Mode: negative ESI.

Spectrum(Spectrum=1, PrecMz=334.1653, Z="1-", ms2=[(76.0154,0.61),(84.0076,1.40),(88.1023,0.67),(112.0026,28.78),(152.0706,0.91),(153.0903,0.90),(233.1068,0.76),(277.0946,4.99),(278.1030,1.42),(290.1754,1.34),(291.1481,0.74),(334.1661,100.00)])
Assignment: Ion formula probably C18H24NO5-. Observed at 1.6 min. Energy setting: 21.5.

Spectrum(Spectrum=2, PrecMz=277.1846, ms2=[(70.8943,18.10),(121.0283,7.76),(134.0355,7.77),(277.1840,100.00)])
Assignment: Ion formula probably C14H29O3S-. A better scan would help confirm this. Observed at 1.6 min. Energy setting: 21.5.

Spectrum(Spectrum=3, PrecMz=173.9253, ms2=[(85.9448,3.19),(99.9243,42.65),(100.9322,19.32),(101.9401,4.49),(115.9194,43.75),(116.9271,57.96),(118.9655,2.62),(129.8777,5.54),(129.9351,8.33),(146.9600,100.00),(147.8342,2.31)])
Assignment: Reads as inorganic or metal-containing ion. (p = 0.80). Observed at 1.6 min. Energy setting: 21.5.

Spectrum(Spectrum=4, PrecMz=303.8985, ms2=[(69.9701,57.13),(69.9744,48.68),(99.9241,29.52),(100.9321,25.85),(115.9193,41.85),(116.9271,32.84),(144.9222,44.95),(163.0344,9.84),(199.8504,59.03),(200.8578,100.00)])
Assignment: Reads as inorganic or metal-containing ion. (p = 0.80). Observed at 1.6 min. Energy setting: 21.5.

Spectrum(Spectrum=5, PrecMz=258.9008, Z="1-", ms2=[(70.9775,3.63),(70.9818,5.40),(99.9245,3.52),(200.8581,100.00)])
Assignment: Reads as inorganic or metal-containing ion. A better scan would help confirm this. (p = 0.78). Observed at 1.6 min. Energy setting: 21.5.

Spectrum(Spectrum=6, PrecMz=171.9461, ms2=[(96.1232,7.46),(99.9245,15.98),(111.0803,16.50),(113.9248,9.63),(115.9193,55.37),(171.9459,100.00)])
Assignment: Reads as inorganic or metal-containing ion. (p = 0.80). Observed at 1.6 min. Energy setting: 21.5.

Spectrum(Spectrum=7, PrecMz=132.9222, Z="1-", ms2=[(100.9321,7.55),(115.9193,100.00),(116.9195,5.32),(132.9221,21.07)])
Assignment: Reads as inorganic or metal-containing ion. A better scan would help confirm this. (p = 0.78). Observed at 1.7 min. Energy setting: 21.5.

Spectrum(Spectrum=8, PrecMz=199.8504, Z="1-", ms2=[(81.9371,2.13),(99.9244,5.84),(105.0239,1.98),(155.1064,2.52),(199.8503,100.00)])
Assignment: Reads as inorganic or metal-containing ion. A better scan would help confirm this. (p = 0.78). Observed at 1.7 min. Energy setting: 21.5.

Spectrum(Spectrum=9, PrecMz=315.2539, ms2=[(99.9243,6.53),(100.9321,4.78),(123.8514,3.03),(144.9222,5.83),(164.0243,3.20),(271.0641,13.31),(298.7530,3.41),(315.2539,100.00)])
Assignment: Ion formula probably C18H35O4-. A better scan would help confirm this. Observed at 1.7 min. Energy setting: 21.5.

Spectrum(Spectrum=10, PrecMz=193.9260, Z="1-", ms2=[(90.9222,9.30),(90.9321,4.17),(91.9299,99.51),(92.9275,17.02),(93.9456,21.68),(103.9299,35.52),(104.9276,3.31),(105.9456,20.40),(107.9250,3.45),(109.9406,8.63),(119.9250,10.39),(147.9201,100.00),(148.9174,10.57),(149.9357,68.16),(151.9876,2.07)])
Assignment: Reads as inorganic or metal-containing ion. (p = 0.80). Observed at 1.7 min. Energy setting: 21.5.

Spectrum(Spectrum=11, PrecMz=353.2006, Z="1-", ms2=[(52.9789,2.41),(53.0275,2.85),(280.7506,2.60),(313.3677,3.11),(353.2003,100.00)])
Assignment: Ion formula probably C16H33O6S-. Another ion of the same compound would help confirm this. Observed at 1.7 min. Energy setting: 21.5.

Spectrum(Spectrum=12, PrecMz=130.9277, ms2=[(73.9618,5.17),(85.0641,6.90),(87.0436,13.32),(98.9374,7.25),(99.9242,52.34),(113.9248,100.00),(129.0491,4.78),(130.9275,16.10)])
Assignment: Reads as inorganic or metal-containing ion. (p = 0.80). Observed at 1.7 min. Energy setting: 21.5.

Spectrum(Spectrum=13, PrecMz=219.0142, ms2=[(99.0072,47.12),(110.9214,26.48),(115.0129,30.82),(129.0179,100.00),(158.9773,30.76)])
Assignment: Ion formula probably C7H7O8-. A better scan would help confirm this. Observed at 1.7 min. Energy setting: 21.5.

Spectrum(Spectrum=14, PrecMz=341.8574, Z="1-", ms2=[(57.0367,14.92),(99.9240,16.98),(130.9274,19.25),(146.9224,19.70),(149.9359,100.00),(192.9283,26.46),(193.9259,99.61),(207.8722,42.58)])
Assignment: Reads as inorganic or metal-containing ion. (p = 0.80). Observed at 1.7 min. Energy setting: 21.5.

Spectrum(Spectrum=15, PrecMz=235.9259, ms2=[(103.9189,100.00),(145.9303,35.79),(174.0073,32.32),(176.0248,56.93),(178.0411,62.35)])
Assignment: Reads as inorganic or metal-containing ion. A better scan would help confirm this. (p = 0.78). Observed at 1.7 min. Energy setting: 21.5.

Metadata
Source: Solanum lycopersicum
Mass spectrometer: Thermo Q Exactive Plus Orbitrap
Study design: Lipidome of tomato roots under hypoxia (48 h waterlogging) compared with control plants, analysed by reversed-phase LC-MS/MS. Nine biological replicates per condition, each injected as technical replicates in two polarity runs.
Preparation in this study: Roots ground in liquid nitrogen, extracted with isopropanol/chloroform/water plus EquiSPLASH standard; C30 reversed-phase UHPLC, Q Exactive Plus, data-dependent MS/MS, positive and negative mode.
Material: roots
Strain: Moneymaker
Extract: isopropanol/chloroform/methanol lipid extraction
Method: C30 reversed phase, negative mode
Treatment: hypoxia (48 h waterlogging)
Project: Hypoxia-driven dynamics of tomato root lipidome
